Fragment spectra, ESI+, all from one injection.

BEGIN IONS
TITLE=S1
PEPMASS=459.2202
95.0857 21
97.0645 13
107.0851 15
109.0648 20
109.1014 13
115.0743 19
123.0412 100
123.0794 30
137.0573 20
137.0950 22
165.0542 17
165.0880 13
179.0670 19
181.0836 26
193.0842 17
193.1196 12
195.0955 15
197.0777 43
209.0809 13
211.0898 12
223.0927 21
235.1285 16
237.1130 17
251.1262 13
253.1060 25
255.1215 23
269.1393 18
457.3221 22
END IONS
Ion formula probably C20H36NaO10+. Another ion of the same compound would help confirm this. Observed at 634 s.
Peaks:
255.1215 C13H19O5+
193.1196 C10H18NaO2+
165.0880 C8H14NaO2+
165.0542 C9H9O3+
137.0950 C9H13O+
115.0743 C6H11O2+
109.1014 C8H13+
109.0648 C7H9O+
107.0851 C8H11+
97.0645 C6H9O+
95.0857 C7H11+

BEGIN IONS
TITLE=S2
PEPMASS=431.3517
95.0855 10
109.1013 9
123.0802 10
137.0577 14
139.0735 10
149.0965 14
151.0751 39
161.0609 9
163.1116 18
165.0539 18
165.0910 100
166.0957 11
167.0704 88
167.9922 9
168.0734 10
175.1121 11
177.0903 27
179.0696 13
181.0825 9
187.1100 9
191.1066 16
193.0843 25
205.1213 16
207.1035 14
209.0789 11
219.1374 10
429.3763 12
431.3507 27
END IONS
Ion formula probably C28H47O3+. This scan alone may not settle the call. Observed at 633 s.
Peaks:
431.3507 C28H47O3+ (precursor)
219.1374 C14H19O2+
205.1213 C13H17O2+
191.1066 C12H15O2+
177.0903 C11H13O2+
175.1121 C12H15O+
167.0704 C9H11O3+
165.0910 C10H13O2+
165.0539 C9H9O3+
163.1116 C11H15O+
151.0751 C9H11O2+
149.0965 C10H13O+
109.1013 C8H13+
95.0855 C7H11+

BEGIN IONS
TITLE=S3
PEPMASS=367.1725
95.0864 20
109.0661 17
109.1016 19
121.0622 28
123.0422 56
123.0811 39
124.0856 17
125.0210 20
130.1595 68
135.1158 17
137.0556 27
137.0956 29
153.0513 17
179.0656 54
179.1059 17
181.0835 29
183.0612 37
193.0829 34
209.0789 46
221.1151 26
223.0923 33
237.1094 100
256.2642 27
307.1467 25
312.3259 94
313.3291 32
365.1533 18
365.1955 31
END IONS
Ion formula probably C17H28NaO7+. Observed at 638 s.
Peaks:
221.1151 C11H18NaO3+
179.1059 C11H15O2+
153.0513 C6H10NaO3+
137.0956 C9H13O+
135.1158 C10H15+
125.0210 C4H6NaO3+
121.0622 C6H10NaO+
109.1016 C8H13+
95.0864 C7H11+

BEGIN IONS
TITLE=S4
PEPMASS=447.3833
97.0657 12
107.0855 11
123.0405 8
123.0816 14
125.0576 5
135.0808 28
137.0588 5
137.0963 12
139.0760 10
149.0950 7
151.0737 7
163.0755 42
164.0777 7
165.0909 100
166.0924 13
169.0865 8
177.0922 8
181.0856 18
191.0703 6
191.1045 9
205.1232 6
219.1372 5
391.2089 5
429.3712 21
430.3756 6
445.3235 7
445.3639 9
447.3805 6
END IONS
C29H51O3+; most likely C29H50O3 as [M+H]+. No structure assigned. Likely class: Prenol lipids. Observed at 650 s.
Peaks:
447.3805 C29H51O3+ (precursor)
429.3712 C29H49O2+
219.1372 C14H19O2+
169.0865 C9H13O3+
165.0909 C10H13O2+
163.0755 C10H11O2+
149.0950 C10H13O+
139.0760 C8H11O2+
137.0963 C9H13O+
135.0808 C9H11O+
107.0855 C8H11+
Ranked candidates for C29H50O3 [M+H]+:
Tocopherylquinone, CC1=C(C)C(=O)C(CCC(C)(O)CCCC(C)CCCC(C)CCCC(C)C)=C(C)C1=O (0.50)
CC1=C(C)C(=O)C2(CCC(C)CCCC(C)CCCC(C)CCCC(C)C)OC2(C)C1=O (0.06)
CC1=C(C)C2=C(CCC(C)(CCCC(C)CCCC(C)CCCC(C)C)O2)C(C)(O)C1=O (0.06)
Cc1c(O)c(C)c2c(c1CO)OC(C)(CCCC(C)CCCC(C)CCCC(C)C)CC2 (0.05)
CC1=C(C)C(C)(O)C(=O)C2=C1OC(C)(CCCC(C)CCCC(C)CCCC(C)C)CC2 (0.04)
not listed (0.29)

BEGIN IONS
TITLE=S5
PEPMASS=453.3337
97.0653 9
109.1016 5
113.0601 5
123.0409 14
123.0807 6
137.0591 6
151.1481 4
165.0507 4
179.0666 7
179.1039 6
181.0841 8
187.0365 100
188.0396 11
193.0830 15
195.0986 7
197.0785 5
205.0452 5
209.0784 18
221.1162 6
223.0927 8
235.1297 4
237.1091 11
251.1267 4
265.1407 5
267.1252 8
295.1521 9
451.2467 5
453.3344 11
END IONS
Ion formula probably C28H46NaO3+. Another ion of the same compound would help confirm this. Observed at 633 s.
Peaks:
453.3344 C28H46NaO3+ (precursor)
221.1162 C13H17O3+
187.0365 C9H8NaO3+
179.1039 C9H16NaO2+
113.0601 C6H9O2+
109.1016 C8H13+
97.0653 C6H9O+

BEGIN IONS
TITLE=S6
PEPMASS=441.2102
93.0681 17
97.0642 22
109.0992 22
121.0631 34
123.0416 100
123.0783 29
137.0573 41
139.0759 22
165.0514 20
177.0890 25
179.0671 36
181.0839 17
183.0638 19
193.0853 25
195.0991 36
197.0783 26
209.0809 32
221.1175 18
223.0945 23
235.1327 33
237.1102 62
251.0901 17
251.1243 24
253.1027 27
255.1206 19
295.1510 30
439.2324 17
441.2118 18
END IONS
Ion formula probably C20H34NaO9+. This scan alone may not settle the call. Observed at 645 s.
Peaks:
441.2118 C20H34NaO9+ (precursor)
295.1510 C14H24NaO5+
255.1206 C11H20NaO5+
251.1243 C12H20NaO4+
235.1327 C14H19O3+
223.0945 C10H16NaO4+
221.1175 C13H17O3+
177.0890 C9H14NaO2+
165.0514 C7H10NaO3+
139.0759 C8H11O2+
121.0631 C6H10NaO+
97.0642 C6H9O+

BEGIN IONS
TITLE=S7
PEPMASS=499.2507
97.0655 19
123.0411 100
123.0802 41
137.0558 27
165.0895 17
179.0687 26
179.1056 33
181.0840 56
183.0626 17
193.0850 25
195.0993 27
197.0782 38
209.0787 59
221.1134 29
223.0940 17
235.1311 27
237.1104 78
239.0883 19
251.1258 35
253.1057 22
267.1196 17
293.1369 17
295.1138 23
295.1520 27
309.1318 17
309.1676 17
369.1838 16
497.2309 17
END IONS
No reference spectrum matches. No formula scored well. Observed at 644 s.

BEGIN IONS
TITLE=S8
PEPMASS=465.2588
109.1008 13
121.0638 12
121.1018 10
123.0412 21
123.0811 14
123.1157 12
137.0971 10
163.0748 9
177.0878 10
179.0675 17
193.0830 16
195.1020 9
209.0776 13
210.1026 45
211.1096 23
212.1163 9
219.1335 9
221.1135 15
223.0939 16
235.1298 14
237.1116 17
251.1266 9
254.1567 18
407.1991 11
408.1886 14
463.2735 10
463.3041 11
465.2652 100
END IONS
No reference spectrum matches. No formula scored well. Low-mass fragments fit 109.1008 C8H13+. Observed at 640 s.

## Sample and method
Source given for the study: food metagenome
Acquired on: maXis
Preparation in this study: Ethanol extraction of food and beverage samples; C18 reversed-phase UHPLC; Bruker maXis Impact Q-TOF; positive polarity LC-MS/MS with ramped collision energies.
Extract: ethanol
Method: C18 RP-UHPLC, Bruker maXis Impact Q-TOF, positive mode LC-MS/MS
Material: food and beverage
Data set: Global Foodomics dataset 3500
Repository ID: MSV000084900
